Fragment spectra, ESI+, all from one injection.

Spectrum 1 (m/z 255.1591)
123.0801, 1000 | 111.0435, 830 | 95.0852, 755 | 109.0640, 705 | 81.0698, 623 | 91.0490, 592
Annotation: Tentative composition C14H23O4+. Confidence 0.82. The spectrum may be mixed. Elutes at 3.9 min. CE 30.
Peak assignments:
  m/z 81.0698 C6H9+
  m/z 95.0852 C7H11+
  m/z 109.0640 C7H9O+
  m/z 111.0435 C6H7O2+
  m/z 123.0801 C8H11O+

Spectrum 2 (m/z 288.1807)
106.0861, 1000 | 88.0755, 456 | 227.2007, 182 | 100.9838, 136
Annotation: Composition C14H26NO5+; not identified further. A better scan would help confirm this. Confidence 0.96. The spectrum may be mixed. Elutes at 3.9 min. CE 30.
Peak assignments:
  m/z 88.0755 C4H10NO+
  m/z 106.0861 C4H12NO2+

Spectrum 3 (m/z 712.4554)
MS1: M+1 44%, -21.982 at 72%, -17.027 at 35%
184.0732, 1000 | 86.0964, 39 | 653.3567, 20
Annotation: Probably PS O-32:5, C38H66NO9P, as [M+H]+. Confidence 0.71. Elutes at 3.9 min. CE 30.
Peak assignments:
  m/z 184.0732 C5H15NO4P+

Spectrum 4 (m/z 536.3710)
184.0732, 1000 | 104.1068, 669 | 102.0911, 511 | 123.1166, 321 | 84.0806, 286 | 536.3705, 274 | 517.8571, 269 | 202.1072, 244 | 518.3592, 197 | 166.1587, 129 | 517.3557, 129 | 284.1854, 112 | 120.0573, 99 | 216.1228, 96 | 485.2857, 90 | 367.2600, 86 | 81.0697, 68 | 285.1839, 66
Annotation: C27H55NO7P+; most likely C27H54NO7P as [M+H]+. No structure assigned. Likely class: Glycerophospholipids. Confidence 0.85. The spectrum may be mixed. Elutes at 3.9 min. CE 30.
Peak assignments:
  m/z 81.0697 C6H9+
  m/z 84.0806 C5H10N+
  m/z 102.0911 C5H12NO+
  m/z 104.1068 C5H14NO+
  m/z 123.1166 C9H15+
  m/z 166.1587 C11H20N+
  m/z 184.0732 C5H15NO4P+
  m/z 202.1072 C9H16NO4+
  m/z 216.1228 C10H18NO4+
  m/z 284.1854 C15H26NO4+
  m/z 285.1839 C19H25O2+
  m/z 367.2600 C18H40O5P+
  m/z 518.3592 C27H53NO6P+ loss of H2O
  m/z 536.3705 C27H55NO7P+ precursor

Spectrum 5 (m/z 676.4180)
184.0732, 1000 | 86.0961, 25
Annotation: Probably PC 26:3;O2, C34H62NO10P, as [M+H]+. Confidence 0.87. The spectrum may be mixed. Elutes at 3.9 min. CE 30.
Peak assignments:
  m/z 184.0732 C5H15NO4P+

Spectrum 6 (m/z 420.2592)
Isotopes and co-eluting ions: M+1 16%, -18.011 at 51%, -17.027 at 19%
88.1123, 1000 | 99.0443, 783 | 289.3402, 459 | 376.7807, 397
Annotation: Tentative composition C20H38NO8+. A better scan would help confirm this. Confidence 0.71. Elutes at 3.9 min. CE 30.
Peak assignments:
  m/z 88.1123 C5H14N+
  m/z 99.0443 C5H7O2+

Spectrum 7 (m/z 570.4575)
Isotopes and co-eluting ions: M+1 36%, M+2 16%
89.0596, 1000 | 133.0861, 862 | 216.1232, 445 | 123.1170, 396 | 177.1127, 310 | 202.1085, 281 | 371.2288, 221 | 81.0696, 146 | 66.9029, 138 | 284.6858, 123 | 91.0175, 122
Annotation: Composition C29H64NO9+; not identified further. Likely class: Organooxygen compounds. A better scan would help confirm this. Confidence 0.95. Elutes at 3.9 min. CE 30.
Peak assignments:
  m/z 81.0696 C6H9+
  m/z 89.0596 C4H9O2+
  m/z 123.1170 C9H15+
  m/z 133.0861 C6H13O3+
  m/z 177.1127 C8H17O4+
  m/z 216.1232 C10H18NO4+

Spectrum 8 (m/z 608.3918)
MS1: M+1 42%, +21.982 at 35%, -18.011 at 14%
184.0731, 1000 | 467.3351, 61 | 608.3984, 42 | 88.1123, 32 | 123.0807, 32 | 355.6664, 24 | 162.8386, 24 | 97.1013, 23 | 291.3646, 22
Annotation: Tentative composition C30H59NO9P+. Likely class: Glycerophospholipids. Confidence 0.72. Elutes at 3.9 min. CE 30.
Peak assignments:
  m/z 184.0731 C5H15NO4P+
  m/z 467.3351 C27H47O6+
  m/z 608.3984 C30H59NO9P+ precursor

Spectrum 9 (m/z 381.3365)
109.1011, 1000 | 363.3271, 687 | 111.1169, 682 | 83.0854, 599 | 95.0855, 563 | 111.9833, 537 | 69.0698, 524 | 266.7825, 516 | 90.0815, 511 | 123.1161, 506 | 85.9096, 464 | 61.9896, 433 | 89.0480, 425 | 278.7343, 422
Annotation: Tentative composition C24H45O3+. The spectrum may be mixed. Elutes at 3.9 min. CE 30.

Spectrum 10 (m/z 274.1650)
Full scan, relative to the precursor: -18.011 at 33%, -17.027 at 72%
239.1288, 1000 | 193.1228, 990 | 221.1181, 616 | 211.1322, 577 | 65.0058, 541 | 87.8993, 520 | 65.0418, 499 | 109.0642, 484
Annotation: Tentative composition C13H24NO5+. A better scan would help confirm this. Elutes at 3.9 min. CE 30.

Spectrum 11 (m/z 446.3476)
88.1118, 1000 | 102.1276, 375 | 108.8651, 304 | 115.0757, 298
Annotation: Tentative composition C24H48NO6+. This ion alone may not settle the call. Confidence 0.72. The spectrum may be mixed. Elutes at 3.9 min. CE 30.
Peak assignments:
  m/z 88.1118 C5H14N+
  m/z 102.1276 C6H16N+
  m/z 115.0757 C6H11O2+

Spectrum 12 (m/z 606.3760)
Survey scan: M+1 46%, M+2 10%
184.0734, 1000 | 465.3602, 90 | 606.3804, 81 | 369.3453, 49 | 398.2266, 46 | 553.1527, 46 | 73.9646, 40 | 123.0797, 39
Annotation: Tentative composition C30H57NO9P+. Confidence 0.69. Elutes at 3.9 min. CE 30.
Peak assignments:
  m/z 184.0734 C5H15NO4P+
  m/z 606.3804 C30H57NO9P+ precursor

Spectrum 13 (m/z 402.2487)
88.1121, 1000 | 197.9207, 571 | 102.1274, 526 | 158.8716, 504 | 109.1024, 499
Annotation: Tentative composition C20H36NO7+. This ion alone may not settle the call. The spectrum may be mixed. Elutes at 3.9 min. CE 30.

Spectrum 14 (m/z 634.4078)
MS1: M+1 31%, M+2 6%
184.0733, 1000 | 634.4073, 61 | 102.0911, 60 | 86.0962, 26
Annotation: C32H61NO9P+; most likely C32H60NO9P as [M+H]+. No structure assigned. Likely class: Glycerophospholipids. Confidence 0.77. Elutes at 3.9 min. CE 30.
Peak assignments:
  m/z 102.0911 C5H12NO+
  m/z 184.0733 C5H15NO4P+
  m/z 634.4073 C32H61NO9P+ precursor

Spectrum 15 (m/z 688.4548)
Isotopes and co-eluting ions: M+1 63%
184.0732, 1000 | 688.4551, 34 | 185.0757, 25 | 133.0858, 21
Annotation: Tentative composition C36H67NO9P+. Likely class: Glycerophospholipids. Confidence 0.79. Elutes at 3.9 min. CE 30.
Peak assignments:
  m/z 184.0732 C5H15NO4P+
  m/z 688.4551 C36H67NO9P+ precursor

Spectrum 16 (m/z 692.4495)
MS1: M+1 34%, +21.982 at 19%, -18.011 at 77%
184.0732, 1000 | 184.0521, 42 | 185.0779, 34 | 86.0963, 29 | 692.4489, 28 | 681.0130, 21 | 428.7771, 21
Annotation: Tentative composition C35H67NO10P+. Elutes at 3.9 min. CE 30.
Peak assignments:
  m/z 184.0732 C5H15NO4P+
  m/z 692.4489 C35H67NO10P+ precursor

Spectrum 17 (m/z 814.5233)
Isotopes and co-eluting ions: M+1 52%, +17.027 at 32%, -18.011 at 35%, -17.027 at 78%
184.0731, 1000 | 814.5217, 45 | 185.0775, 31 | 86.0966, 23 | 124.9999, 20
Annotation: Tentative composition C43H77NO11P+. Likely class: Glycerophospholipids. Confidence 0.68. Elutes at 3.9 min. CE 30.
Peak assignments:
  m/z 184.0731 C5H15NO4P+
  m/z 814.5217 C43H77NO11P+ precursor

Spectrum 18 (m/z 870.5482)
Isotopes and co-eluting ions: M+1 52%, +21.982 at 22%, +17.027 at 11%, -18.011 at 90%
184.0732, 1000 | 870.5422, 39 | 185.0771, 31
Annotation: Tentative composition C46H81NO12P+. Confidence 0.82. Elutes at 3.9 min. CE 30.
Peak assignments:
  m/z 184.0732 C5H15NO4P+
  m/z 870.5422 C46H81NO12P+ precursor
Chance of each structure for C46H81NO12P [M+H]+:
  0.06 CCCCCC(O)C=CC1C(=O)CC(O)C1CCCCCCC(=O)OCC(COP(=O)(O)OCC[N+](C)(C)C)OC(=O)CCCCCCCCc1oc(CCC)c(C)c1C
  0.06 CCCCCC(O)C=CC1C(=O)CC(O)C1CCCCCCC(=O)OC(COC(=O)CCCCCCCCc1oc(CCC)c(C)c1C)COP(=O)(O)OCC[N+](C)(C)C
  0.88 not listed

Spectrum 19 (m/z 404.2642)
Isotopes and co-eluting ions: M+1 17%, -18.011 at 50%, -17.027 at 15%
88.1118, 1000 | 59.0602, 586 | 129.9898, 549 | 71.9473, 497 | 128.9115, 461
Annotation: Tentative composition C20H38NO7+. A better scan would help confirm this. Confidence 0.82. Elutes at 3.9 min. CE 30.
Peak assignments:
  m/z 88.1118 C5H14N+
  m/z 129.9898 C4H2O5+•

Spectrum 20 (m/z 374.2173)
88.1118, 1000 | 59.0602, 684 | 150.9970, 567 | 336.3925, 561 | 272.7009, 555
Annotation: Tentative composition C18H32NO7+. This ion alone may not settle the call. Some main peaks are unassigned, so the spectrum may be mixed. The spectrum may be mixed. Elutes at 3.9 min. CE 30.

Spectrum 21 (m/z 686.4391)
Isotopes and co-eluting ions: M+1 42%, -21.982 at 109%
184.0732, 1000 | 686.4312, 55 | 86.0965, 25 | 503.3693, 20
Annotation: Tentative composition C36H65NO9P+. Likely class: Glycerophospholipids. Confidence 0.63. Elutes at 3.9 min. CE 30.
Peak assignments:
  m/z 184.0732 C5H15NO4P+
  m/z 686.4312 C36H65NO9P+ precursor

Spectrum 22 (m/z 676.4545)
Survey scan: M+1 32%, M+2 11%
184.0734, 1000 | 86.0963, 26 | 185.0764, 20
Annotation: Tentative composition C35H67NO9P+. Elutes at 4.0 min. CE 30.
Peak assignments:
  m/z 184.0734 C5H15NO4P+

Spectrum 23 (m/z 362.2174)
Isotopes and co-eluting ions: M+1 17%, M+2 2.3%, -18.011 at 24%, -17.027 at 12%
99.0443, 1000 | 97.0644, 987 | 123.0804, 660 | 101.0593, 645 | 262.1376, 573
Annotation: Tentative composition C17H32NO7+. A better scan would help confirm this. Confidence 0.83. Elutes at 4.0 min. CE 30.
Peak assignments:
  m/z 97.0644 C6H9O+
  m/z 99.0443 C5H7O2+
  m/z 101.0593 C5H9O2+
  m/z 123.0804 C8H11O+
Chance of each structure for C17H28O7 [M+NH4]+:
  0.21 [6-oxo-6-(2-prop-2-enoyloxyethoxy)hexyl] 6-hydroxyhexanoate, C=CC(=O)OCCOC(=O)CCCCCOC(=O)CCCCCO
  0.79 not listed

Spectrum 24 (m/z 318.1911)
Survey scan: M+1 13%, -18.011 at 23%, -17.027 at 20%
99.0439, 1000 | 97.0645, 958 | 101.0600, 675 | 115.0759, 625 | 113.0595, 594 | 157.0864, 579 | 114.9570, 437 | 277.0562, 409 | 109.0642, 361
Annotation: C15H28NO6+; most likely C15H24O6 as [M+NH4]+. No structure assigned. Confidence 0.89. Elutes at 4.0 min. CE 30.
Peak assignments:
  m/z 97.0645 C6H9O+
  m/z 99.0439 C5H7O2+
  m/z 101.0600 C5H9O2+
  m/z 109.0642 C7H9O+
  m/z 113.0595 C6H9O2+
  m/z 115.0759 C6H11O2+
  m/z 157.0864 C8H13O3+

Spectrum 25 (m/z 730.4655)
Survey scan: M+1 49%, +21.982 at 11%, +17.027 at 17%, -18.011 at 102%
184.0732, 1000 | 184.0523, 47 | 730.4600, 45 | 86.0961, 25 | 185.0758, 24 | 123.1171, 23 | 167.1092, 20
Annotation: C38H69NO10P+; most likely C38H68NO10P as [M+H]+. No structure assigned. Likely class: Glycerophospholipids. Confidence 0.84. Elutes at 4.0 min. CE 30.
Peak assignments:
  m/z 184.0732 C5H15NO4P+
  m/z 730.4600 C38H69NO10P+ precursor

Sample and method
Organism or sample type: Caenorhabditis elegans
Mass spectrometer: Thermo Orbitrap ID-X Tribrid
Sample metadata: genotype: osm-8(dr170) mutant; method: positive mode lipidomics, C18; material: whole worms (day 1 adults); time: day 1 adult; medium: NGM plates with OP50, 51 mM NaCl; sample source: C.Elegans tissue
Project: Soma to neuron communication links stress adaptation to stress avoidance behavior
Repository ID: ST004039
